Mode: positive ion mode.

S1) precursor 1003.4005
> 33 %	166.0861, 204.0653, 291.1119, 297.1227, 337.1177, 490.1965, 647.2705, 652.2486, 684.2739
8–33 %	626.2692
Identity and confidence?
No formula scored well. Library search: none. Energy setting: 27.5.

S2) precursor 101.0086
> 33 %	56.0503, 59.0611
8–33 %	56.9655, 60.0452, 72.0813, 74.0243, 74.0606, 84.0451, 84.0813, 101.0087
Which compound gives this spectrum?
No formula scored well. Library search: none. Energy setting: 27.5.

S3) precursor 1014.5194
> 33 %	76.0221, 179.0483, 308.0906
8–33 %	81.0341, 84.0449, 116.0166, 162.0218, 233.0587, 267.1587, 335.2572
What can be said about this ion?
By mass alone: 84.0449 C4H6NO+, 81.0341 C5H5O+. No formula scored well. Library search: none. Energy setting: 27.5.

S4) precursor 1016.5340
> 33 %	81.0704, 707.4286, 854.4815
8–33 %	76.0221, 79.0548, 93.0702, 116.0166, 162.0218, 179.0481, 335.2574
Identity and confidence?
Precursor loses C6H10O5 to 854.4815. By mass alone: 93.0702 C7H9+, 81.0704 C6H9+, 79.0548 C6H7+. No formula scored well. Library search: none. Energy setting: 27.5.

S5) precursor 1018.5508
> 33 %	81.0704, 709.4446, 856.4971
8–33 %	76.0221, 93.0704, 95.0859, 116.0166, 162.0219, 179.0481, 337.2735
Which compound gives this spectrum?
By mass alone: 95.0859 C7H11+, 93.0704 C7H9+, 81.0704 C6H9+. No formula scored well. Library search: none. Energy setting: 27.5.

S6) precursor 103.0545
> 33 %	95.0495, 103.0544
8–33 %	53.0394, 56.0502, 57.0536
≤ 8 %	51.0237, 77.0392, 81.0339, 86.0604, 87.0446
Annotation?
Tentative composition C8H7+. This spectrum alone may not be enough to confirm it. Energy setting: 27.5.

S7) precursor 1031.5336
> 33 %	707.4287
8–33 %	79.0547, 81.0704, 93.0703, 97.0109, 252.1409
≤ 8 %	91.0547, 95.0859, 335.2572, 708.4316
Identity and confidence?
Precursor loses C12H20O10 to 707.4287. By mass alone: 95.0859 C7H11+, 93.0703 C7H9+, 91.0547 C7H7+, 81.0704 C6H9+, 79.0547 C6H7+. No formula scored well. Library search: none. Energy setting: 27.5.

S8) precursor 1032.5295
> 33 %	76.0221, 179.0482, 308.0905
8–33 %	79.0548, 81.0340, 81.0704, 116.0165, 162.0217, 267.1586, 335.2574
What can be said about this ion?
By mass alone: 81.0704 C6H9+, 81.0340 C5H5O+, 79.0548 C6H7+. No formula scored well. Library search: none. Energy setting: 27.5.

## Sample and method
Source given for the study: Polygonatum cyrtonema
Instrument: Q Exactive
Title: Reference metabolome of Polygonatum cyrtonema, several tissues, redundant spectra removed
